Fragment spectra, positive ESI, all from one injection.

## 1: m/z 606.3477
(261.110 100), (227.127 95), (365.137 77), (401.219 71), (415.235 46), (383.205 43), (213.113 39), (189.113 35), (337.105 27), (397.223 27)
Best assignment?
The ion is C29H52NO12+. A better scan would help confirm this. (p = 0.91). It comes off at 5.7 min.
Peak formulas, by exact mass: 189.113 = C9H17O4+; 213.113 = C11H17O4+; 227.127 = C12H19O4+; 261.110 = C15H17O4+; 383.205 = C20H31O7+; 397.223 = C21H33O7+; 401.219 = C20H33O8+; 415.235 = C21H35O8+

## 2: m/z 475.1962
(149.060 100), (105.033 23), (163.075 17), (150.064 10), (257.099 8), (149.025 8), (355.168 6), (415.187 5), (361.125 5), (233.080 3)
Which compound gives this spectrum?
Likely formula C25H30O9 ([M+H]+, ion C25H31O9+). Likely class: Benzene and substituted derivatives. Another ion of the same compound would help confirm this. (p = 0.86). It comes off at 5.7 min.
Peak formulas, by exact mass: 105.033 = C7H5O+; 149.025 = C8H5O3+; 149.060 = C9H9O2+; 163.075 = C10H11O2+; 257.099 = C19H13O+; 361.125 = C19H21O7+

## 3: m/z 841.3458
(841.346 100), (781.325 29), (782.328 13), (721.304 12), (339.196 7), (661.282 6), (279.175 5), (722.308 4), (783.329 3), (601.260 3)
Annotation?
Precursor loses C2H4O2 to 781.325, C6H12O6 to 661.282. No confident formula. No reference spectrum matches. It comes off at 5.7 min.

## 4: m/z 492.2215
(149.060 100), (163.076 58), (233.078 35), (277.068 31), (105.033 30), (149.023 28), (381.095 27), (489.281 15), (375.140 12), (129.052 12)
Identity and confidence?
Likely formula C25H30O9 ([M+NH4]+, ion C25H34NO9+). Likely class: Benzene and substituted derivatives. Another ion of the same compound would help confirm this. (p = 0.86). It comes off at 5.7 min.
Peak formulas, by exact mass: 105.033 = C7H5O+; 149.023 = C8H5O3+; 149.060 = C9H9O2+; 163.076 = C10H11O2+; 277.068 = C14H13O6+

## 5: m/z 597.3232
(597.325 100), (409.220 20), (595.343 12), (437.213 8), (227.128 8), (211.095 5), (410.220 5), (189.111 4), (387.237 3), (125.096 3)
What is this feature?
Ion formula probably C29H50NaO11+. It comes off at 5.7 min.
Peak formulas, by exact mass: 125.096 = C8H13O+; 189.111 = C9H17O4+; 437.213 = C21H34NaO8+; 597.325 = precursor

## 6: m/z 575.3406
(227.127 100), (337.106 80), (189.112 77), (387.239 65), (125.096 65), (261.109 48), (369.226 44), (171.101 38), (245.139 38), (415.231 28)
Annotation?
Ion formula probably C29H51O11+. It comes off at 5.8 min.
Peak formulas, by exact mass: 125.096 = C8H13O+; 171.101 = C9H15O3+; 189.112 = C9H17O4+; 227.127 = C12H19O4+; 245.139 = C12H21O5+; 369.226 = C20H33O6+; 387.239 = C20H35O7+; 415.231 = C21H35O8+

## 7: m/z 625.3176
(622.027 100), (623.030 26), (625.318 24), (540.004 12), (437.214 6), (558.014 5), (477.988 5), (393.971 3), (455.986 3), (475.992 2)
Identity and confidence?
Ion formula probably C30H50NaO12+. A better scan would help confirm this. Some main peaks are unassigned, so the spectrum may be mixed. It comes off at 5.8 min.

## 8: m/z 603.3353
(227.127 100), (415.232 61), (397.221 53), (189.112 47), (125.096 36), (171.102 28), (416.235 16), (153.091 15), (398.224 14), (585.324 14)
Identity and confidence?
Ion formula probably C30H51O12+. It comes off at 5.8 min.
Peak formulas, by exact mass: 125.096 = C8H13O+; 153.091 = C9H13O2+; 171.102 = C9H15O3+; 189.112 = C9H17O4+; 227.127 = C12H19O4+; 397.221 = C21H33O7+; 415.232 = C21H35O8+; 585.324 = C30H49O11+ (loss of H2O)

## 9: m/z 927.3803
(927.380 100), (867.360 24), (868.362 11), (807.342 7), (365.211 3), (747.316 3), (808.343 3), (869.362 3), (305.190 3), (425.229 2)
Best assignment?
Precursor loses C2H4O2 to 867.360, C6H12O6 to 747.316. No confident formula. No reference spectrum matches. It comes off at 5.9 min.

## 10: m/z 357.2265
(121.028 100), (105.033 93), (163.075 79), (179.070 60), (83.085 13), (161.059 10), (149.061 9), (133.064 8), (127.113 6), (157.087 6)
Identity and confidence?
Low-mass fragments fit 83.085 C6H11+. No confident formula. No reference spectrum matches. It comes off at 5.9 min.

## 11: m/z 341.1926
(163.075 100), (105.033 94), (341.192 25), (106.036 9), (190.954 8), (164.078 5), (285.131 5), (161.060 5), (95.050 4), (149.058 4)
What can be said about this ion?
Ranked ion formulas (unconfirmed): C13H29N2O8+ 0.13. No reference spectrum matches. It comes off at 5.9 min.

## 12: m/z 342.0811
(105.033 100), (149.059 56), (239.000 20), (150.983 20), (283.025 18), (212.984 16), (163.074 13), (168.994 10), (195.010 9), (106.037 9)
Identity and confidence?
Likely calcium adduct ion: CaC17H19N2OCl+. (p = 0.55). It comes off at 6.0 min.

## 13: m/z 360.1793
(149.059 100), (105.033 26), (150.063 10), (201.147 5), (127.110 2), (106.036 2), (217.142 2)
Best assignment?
The ion is C20H26NO5+. A better scan would help confirm this. (p = 0.95). It comes off at 6.0 min.
Peak formulas, by exact mass: 105.033 = C7H5O+; 149.059 = C9H9O2+; 201.147 = C11H21O3+

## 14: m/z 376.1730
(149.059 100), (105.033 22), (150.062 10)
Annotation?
[M+NH4]+ of C20H22O6, probably Triethylene glycol dibenzoate, O=C(OCCOCCOCCOC(=O)c1ccccc1)c1ccccc1. A better scan would help confirm this. (p = 0.90). It comes off at 6.1 min.
Peak formulas, by exact mass: 105.033 = C7H5O+ benzoyl; 149.059 = C9H9O2+ (*CCOC(=O)c1ccccc1)
Ranked candidates for C20H22O6 [M+NH4]+: Triethylene glycol dibenzoate, O=C(OCCOCCOCCOC(=O)c1ccccc1)c1ccccc1 (0.90); other (0.10)

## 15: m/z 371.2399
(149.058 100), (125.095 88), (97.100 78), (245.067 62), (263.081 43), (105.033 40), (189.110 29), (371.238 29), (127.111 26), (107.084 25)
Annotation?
Low-mass fragments fit 97.100 C7H13+. No confident formula. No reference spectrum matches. It comes off at 6.2 min.

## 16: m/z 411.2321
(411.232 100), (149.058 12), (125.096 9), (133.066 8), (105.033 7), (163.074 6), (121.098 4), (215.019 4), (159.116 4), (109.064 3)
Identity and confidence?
Ion formula probably C20H36NaO7+. It comes off at 6.2 min.
Peak formulas, by exact mass: 133.066 = C9H9O+; 411.232 = precursor

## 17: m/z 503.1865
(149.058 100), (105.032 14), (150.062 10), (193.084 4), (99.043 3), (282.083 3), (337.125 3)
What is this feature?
Likely formula C26H30O10 ([M+H]+, ion C26H31O10+). A better scan would help confirm this. (p = 0.87). It comes off at 6.2 min.
Peak formulas, by exact mass: 105.032 = C7H5O+; 149.058 = C9H9O2+; 193.084 = C11H13O3+
Ranked candidates for C26H30O10 [M+H]+: O=C(CCC(=O)OCCOCCOC(=O)c1ccccc1)OCCOCCOC(=O)c1ccccc1 (in silico) (0.18); other (0.82)

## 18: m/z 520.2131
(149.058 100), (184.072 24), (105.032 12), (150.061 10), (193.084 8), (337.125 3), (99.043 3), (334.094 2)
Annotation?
Likely formula C26H30O10 ([M+NH4]+, ion C26H34NO10+). A better scan would help confirm this. (p = 0.86). It comes off at 6.2 min.
Peak formulas, by exact mass: 105.032 = C7H5O+; 149.058 = C9H9O2+; 193.084 = C11H13O3+
Ranked candidates for C26H30O10 [M+NH4]+: O=C(CCC(=O)OCCOCCOC(=O)c1ccccc1)OCCOCCOC(=O)c1ccccc1 (in silico) (0.19); other (0.81)

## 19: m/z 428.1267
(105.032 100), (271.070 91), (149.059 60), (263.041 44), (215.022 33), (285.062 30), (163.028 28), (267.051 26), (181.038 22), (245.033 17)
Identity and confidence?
Ranked ion formulas (unconfirmed): C21H22N3O5S+ 0.09. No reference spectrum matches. It comes off at 6.2 min.

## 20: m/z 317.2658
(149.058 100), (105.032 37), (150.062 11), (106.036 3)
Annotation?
The ion is C18H37O4+. A better scan would help confirm this. It comes off at 6.2 min.

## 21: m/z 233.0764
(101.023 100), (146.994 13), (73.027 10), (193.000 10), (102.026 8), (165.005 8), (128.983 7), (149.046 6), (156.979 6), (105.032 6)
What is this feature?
Tentatively 2-(2-Hydroxyethoxy)ethyl benzoate, O=C(OCCOCCO)c1ccccc1 (C11H14O4, [M+Na]+). Likely class: Benzene and substituted derivatives. Another ion of the same compound would help confirm this. (p = 0.70). It comes off at 6.3 min.
Peak formulas, by exact mass: 73.027 = C3H5O2+

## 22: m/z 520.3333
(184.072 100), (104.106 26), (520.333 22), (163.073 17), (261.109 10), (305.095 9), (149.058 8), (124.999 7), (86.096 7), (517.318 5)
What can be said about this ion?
Tentatively the lipid LPC 18:2 (C26H50NO7P, [M+H]+). (p = 0.63). It comes off at 6.3 min.
Peak formulas, by exact mass: 86.096 = C5H12N+; 104.106 = C5H14NO+; 124.999 = C2H6O4P+; 184.072 = C5H15NO4P+; 261.109 = C8H22O7P+

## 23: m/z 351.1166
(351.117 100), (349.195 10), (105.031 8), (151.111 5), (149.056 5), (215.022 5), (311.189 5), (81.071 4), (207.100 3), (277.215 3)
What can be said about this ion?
Ion formula probably C19H20NaO5+. Another ion of the same compound would help confirm this. It comes off at 6.4 min.

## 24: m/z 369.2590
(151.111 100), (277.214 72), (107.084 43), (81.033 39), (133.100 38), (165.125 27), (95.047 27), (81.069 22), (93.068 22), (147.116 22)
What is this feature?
Ranked ion formulas (unconfirmed): C19H38NaO5+ 0.08. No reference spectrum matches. It comes off at 6.4 min.

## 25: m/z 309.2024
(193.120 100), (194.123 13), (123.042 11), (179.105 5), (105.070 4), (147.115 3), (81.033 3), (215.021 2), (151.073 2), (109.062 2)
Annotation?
Ranked ion formulas (unconfirmed): C13H29N2O6+ 0.29. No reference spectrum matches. It comes off at 6.4 min.

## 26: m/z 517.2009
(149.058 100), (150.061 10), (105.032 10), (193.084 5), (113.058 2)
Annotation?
Ion formula probably C27H33O10+. Another ion of the same compound would help confirm this. Some main peaks are unassigned, so the spectrum may be mixed. It comes off at 6.4 min.

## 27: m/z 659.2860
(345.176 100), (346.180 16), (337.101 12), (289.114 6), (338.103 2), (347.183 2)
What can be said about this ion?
Ranked ion formulas (unconfirmed): C38H43O10+ 0.17. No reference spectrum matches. It comes off at 6.5 min.

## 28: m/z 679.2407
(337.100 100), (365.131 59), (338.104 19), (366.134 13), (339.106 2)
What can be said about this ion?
Ranked ion formulas (unconfirmed): C36H39O13+ 0.16; C29H43O18+ 0.15. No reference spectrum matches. It comes off at 6.6 min.

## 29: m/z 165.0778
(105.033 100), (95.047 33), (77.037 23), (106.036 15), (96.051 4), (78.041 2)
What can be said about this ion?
Ranked ion formulas (unconfirmed): C7H9N4O+ 0.84. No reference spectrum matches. It comes off at 6.8 min.

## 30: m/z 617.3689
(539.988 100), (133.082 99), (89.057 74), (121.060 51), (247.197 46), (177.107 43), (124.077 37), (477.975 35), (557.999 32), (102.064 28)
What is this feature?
No confident formula. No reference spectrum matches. It comes off at 6.9 min.

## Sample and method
Organism: Homo sapiens
MS platform: maXis
Preparation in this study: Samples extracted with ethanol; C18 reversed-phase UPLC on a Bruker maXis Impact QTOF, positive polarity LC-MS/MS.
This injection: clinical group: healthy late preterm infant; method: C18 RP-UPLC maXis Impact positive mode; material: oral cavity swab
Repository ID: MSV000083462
